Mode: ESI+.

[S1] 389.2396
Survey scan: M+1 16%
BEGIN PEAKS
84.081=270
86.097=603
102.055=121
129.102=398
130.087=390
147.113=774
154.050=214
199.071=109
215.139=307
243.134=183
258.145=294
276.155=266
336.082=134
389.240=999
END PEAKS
[M+H]+ of C17H32N4O6; a weak lead is glutamylleucyllysine, CC(C)CC(NC(=O)C(N)CCC(=O)O)C(=O)NC(CCCCN)C(=O)O or something close to it. Class: Polypeptides. RT = 79 s Collision energy 32.
Peak formulas, by exact mass: m/z 389.240 precursor | m/z 276.155 C11H22N3O5+ | m/z 258.145 C11H20N3O4+ | m/z 243.134 C11H19N2O4+ | m/z 215.139 C10H19N2O3+ | m/z 199.071 C8H11N2O4+ | m/z 154.050 C7H8NO3+ | m/z 147.113 C6H15N2O2+ | m/z 130.087 C6H12NO2+ | m/z 129.102 C6H13N2O+ | m/z 102.055 C4H8NO2+ | m/z 86.097 C5H12N+ | m/z 84.081 C5H10N+
Candidates for C17H32N4O6 [M+H]+, with the chance of each: glutamylleucyllysine, CC(C)CC(NC(=O)C(N)CCC(=O)O)C(=O)NC(CCCCN)C(=O)O 0.20 | leucylglutamyllysine, CC(C)CC(N)C(=O)NC(CCC(=O)O)C(=O)NC(CCCCN)C(=O)O 0.09 | glutamylisoleucyllysine, CCC(C)C(NC(=O)C(N)CCC(=O)O)C(=O)NC(CCCCN)C(=O)O 0.06 | IEK, CCC(C)C(N)C(=O)NC(CCC(=O)O)C(=O)NC(CCCCN)C(=O)O 0.04 | something else 0.61

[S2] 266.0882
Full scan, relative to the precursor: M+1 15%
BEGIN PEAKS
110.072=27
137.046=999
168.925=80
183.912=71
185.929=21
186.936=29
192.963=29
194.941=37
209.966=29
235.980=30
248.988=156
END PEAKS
Precursor loses C5H7NO3 to 137.046. Low-mass fragments fit 137.046 C5H5N4O+. Tentative formulas, best first: C10H12N5O4+ (score 0.14, explains 27%). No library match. RT = 79 s Collision energy 32.

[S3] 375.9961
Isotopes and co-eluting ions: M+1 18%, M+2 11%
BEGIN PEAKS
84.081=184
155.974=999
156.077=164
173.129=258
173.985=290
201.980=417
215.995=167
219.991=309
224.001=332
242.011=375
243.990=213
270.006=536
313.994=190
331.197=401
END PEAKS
Low-mass fragments fit 173.129 C8H17N2O2+, 156.077 C6H10N3O2+, 84.081 C5H10N+. Formula: undetermined. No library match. RT = 79 s Collision energy 32.

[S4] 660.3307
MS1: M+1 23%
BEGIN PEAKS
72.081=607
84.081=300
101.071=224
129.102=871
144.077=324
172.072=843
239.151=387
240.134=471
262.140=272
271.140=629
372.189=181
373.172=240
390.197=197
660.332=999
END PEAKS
Low-mass fragments fit 172.072 C6H10N3O3+, 144.077 C5H10N3O2+, 129.102 C6H13N2O+, 101.071 C4H9N2O+, 84.081 C5H10N+, 72.081 C4H10N+. Formula: undetermined. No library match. RT = 79 s Collision energy 32.

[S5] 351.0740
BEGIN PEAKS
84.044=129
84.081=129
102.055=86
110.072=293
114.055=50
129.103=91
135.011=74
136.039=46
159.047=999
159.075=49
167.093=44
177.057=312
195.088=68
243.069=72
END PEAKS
Low-mass fragments fit 129.103 C6H13N2O+, 110.072 C5H8N3+, 102.055 C4H8NO2+, 84.081 C5H10N+, 84.044 C4H6NO+. Formula: undetermined. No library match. The spectrum may be mixed. RT = 80 s Collision energy 32.

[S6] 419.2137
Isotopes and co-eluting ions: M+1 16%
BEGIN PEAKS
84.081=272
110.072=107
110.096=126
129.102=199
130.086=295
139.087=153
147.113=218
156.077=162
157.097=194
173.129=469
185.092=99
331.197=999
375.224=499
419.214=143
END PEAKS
Best ion formula, uncertain: C17H31N4O8+. RT = 81 s Collision energy 32.
Peak formulas, by exact mass: m/z 419.214 precursor | m/z 375.224 C16H31N4O6+ (loss of CO2) | m/z 331.197 C14H27N4O5+ (loss of C3H4O3) | m/z 185.092 C8H13N2O3+ | m/z 173.129 C8H17N2O2+ | m/z 157.097 C7H13N2O2+ | m/z 156.077 C6H10N3O2+ | m/z 147.113 C6H15N2O2+ | m/z 139.087 C7H11N2O+ | m/z 130.086 C6H12NO2+ | m/z 129.102 C6H13N2O+ | m/z 110.096 C7H12N+ | m/z 110.072 C5H8N3+ | m/z 84.081 C5H10N+

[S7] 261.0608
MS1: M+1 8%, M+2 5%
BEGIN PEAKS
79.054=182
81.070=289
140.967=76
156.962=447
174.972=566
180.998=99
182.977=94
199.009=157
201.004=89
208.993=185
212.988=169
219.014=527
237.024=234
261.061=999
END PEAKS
Precursor loses C3H6 to 219.014. Formula: undetermined. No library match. RT = 81 s Collision energy 32.

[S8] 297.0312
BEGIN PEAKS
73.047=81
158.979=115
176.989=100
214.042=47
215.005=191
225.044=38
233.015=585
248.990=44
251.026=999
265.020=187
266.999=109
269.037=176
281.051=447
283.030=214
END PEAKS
Precursor loses CH2O2 to 251.026, CH2O2 + H2O to 233.015. Formula: undetermined. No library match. The spectrum may be mixed. RT = 81 s Collision energy 32.

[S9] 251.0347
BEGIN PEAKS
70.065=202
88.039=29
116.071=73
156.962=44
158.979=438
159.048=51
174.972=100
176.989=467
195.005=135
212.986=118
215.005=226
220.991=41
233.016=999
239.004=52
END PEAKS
Low-mass fragments fit 116.071 C5H10NO2+, 70.065 C4H8N+. Formula: undetermined. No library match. The spectrum may be mixed. RT = 81 s Collision energy 32.

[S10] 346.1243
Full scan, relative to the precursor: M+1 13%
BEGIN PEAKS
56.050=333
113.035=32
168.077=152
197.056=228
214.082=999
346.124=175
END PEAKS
[M+H]+ of C13H19N3O8; best candidate, uncertain: 3-(3-amino-3-carboxypropyl)uridine, NC(CCn1c(=O)ccn(C2OC(CO)C(O)C2O)c1=O)C(=O)O. RT = 81 s Collision energy 32.
Peak formulas, by exact mass: m/z 346.124 precursor | m/z 214.082 C8H12N3O4+ | m/z 197.056 C8H9N2O4+ | m/z 168.077 C7H10N3O2+ | m/z 56.050 C3H6N+
Candidates for C13H19N3O8 [M+H]+, with the chance of each: 3-(3-amino-3-carboxypropyl)uridine, NC(CCn1c(=O)ccn(C2OC(CO)C(O)C2O)c1=O)C(=O)O 0.66 | something else 0.34

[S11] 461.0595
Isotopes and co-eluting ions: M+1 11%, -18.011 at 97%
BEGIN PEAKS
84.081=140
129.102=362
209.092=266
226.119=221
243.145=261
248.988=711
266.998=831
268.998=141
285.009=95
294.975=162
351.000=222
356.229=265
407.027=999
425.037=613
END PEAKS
Precursor loses 3 H2O to 407.027. Low-mass fragments fit 129.102 C6H13N2O+, 84.081 C5H10N+. Tentative formulas, best first: C10H19N6O11P2+ (score 0.19, explains 95%). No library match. RT = 81 s Collision energy 32.

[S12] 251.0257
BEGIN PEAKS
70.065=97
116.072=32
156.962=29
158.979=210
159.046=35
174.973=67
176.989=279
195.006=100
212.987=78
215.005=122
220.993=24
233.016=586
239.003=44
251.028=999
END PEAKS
Precursor loses H2O to 233.016. Formula: undetermined. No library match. The spectrum may be mixed. RT = 81 s Collision energy 32.

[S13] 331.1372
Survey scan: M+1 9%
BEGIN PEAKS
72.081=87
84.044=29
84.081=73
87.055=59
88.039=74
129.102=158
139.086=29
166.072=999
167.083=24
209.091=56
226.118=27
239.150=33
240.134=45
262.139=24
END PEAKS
Likely formula C6H7N5O ([2M+H]+, ion C12H15N10O2+). This ion alone may not settle the call. RT = 82 s Collision energy 32.
Peak formulas, by exact mass: m/z 166.072 C6H8N5O+ | m/z 88.039 C3H6NO2+ | m/z 87.055 C3H7N2O+ | m/z 84.081 C5H10N+ | m/z 72.081 C4H10N+

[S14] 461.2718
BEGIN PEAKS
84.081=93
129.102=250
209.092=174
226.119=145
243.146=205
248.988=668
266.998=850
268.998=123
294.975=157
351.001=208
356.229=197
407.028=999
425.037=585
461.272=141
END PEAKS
Low-mass fragments fit 129.102 C6H13N2O+, 84.081 C5H10N+. Formula: undetermined. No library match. The spectrum may be mixed. RT = 82 s Collision energy 32.

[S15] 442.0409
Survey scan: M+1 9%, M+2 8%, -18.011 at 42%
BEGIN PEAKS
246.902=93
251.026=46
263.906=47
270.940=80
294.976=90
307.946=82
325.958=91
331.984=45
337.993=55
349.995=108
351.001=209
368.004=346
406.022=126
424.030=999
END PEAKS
Reads as iron adduct ion (FeC10H25NO12Cl+). RT = 82 s Collision energy 32.

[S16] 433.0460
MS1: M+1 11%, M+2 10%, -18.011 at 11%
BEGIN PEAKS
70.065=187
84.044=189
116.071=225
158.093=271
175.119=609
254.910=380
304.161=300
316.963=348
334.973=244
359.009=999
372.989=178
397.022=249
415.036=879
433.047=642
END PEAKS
Precursor loses H2O to 415.036. Low-mass fragments fit 158.093 C6H12N3O2+, 116.071 C5H10NO2+, 84.044 C4H6NO+, 70.065 C4H8N+. Formula: undetermined. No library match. RT = 82 s Collision energy 32.

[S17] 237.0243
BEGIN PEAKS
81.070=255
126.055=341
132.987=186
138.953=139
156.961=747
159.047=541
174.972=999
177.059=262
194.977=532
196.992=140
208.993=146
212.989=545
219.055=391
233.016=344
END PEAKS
Precursor loses C3H6 to 194.977. Formula: undetermined. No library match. The spectrum may be mixed. RT = 82 s Collision energy 32.

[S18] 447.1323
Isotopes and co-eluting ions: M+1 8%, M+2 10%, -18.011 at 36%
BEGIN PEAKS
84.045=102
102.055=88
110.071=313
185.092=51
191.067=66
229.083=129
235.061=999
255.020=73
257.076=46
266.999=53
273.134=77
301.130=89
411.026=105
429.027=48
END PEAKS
Low-mass fragments fit 110.071 C5H8N3+, 102.055 C4H8NO2+, 84.045 C4H6NO+. Formula: undetermined. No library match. RT = 82 s Collision energy 32.

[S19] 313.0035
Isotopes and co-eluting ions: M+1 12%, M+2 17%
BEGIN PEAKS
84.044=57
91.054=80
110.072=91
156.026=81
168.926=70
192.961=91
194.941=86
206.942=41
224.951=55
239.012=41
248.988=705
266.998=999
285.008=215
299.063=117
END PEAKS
Reads as siloxane background ion. RT = 82 s Collision energy 32.

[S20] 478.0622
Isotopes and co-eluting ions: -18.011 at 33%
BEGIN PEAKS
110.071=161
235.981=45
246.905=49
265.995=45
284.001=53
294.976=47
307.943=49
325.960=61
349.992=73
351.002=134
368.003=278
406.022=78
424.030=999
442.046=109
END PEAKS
Precursor loses 3 H2O to 424.030. Tentative formulas, best first: C12H22N3O13P2+ (score 0.77, explains 84%). If right, neutral C12H21N3O13P2, [M+H]+. Under C12H22N3O13P2+: peaks explained: 424.030 C12H16N3O10P2+, 406.022 C12H14N3O9P2+, 368.003 C9H12N3O9P2+, 246.905 C2HO10P2+, 235.981 C2H7NO10P+, 110.071 C5H8N3+. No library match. RT = 83 s Collision energy 32.

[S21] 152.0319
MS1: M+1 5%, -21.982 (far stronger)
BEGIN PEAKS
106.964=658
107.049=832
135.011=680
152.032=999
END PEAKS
Reads as inorganic or metal-containing ion. A better scan would help confirm this. RT = 83 s Collision energy 32.

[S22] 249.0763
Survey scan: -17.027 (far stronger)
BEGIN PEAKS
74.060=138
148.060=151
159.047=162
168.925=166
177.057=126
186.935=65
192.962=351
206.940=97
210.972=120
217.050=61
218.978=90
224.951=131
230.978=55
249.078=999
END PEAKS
Precursor loses CH4O to 217.050. Low-mass fragments fit 74.060 C3H8NO+. Formula: undetermined. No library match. RT = 83 s Collision energy 32.

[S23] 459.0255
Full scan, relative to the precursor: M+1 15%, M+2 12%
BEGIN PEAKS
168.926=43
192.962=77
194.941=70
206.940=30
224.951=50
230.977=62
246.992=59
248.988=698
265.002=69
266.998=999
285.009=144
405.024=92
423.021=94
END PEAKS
Reads as siloxane background ion. RT = 84 s Collision energy 32.

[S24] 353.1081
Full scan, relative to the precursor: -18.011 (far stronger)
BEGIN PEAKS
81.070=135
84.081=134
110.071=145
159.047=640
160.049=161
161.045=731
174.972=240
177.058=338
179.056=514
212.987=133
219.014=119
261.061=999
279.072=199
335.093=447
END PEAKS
Low-mass fragments fit 161.045 C6H9O5+, 110.071 C5H8N3+, 84.081 C5H10N+, 81.070 C6H9+. Formula: undetermined. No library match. RT = 84 s Collision energy 32.

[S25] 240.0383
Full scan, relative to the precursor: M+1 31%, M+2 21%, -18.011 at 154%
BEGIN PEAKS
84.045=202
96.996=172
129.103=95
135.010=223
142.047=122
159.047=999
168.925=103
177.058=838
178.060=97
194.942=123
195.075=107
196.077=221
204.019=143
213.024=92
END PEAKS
Low-mass fragments fit 84.045 C4H6NO+. Formula: undetermined. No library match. RT = 84 s Collision energy 32.

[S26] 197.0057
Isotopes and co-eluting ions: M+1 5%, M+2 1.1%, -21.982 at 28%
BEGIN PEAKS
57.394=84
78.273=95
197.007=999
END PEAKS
The ion is C6H6NaO6+. This ion alone may not settle the call. RT = 85 s Collision energy 32.

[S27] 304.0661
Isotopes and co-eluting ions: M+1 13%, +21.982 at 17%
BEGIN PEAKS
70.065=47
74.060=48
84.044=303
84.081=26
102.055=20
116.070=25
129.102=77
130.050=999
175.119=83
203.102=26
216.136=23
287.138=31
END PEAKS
Best ion formula, uncertain: C11H14NO9+. RT = 85 s Collision energy 32.
Peak formulas, by exact mass: m/z 130.050 C5H8NO3+ | m/z 84.044 C4H6NO+ | m/z 74.060 C3H8NO+ | m/z 70.065 C4H8N+

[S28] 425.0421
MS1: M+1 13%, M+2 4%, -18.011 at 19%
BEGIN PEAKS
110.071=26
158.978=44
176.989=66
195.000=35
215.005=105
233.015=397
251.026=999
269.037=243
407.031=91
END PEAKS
Tentative formulas, best first: C11H13N4O14+ (score 0.64, explains 89%); C21H14O8P+ (score 0.36, explains 84%). If right, neutral C11H12N4O14, [M+H]+. Under C11H13N4O14+: main product ions: 407.031 C11H11N4O13+, 269.037 C5H9N4O9+, 251.026 C5H7N4O8+, 233.015 C5H5N4O7+, 215.005 C5H3N4O6+. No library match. RT = 86 s Collision energy 32.

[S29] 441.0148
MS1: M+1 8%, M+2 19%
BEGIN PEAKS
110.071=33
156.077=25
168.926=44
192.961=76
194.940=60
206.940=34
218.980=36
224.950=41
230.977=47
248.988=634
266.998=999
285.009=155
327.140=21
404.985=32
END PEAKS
Reads as inorganic or metal-containing ion. RT = 86 s Collision energy 32.

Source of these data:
Organism: Homo sapiens
Instrument: Thermo Q Exactive HF-X Orbitrap
Clinical group: low semen quality
Material: seminal plasma
Birth outcome: Not-live birth
Sample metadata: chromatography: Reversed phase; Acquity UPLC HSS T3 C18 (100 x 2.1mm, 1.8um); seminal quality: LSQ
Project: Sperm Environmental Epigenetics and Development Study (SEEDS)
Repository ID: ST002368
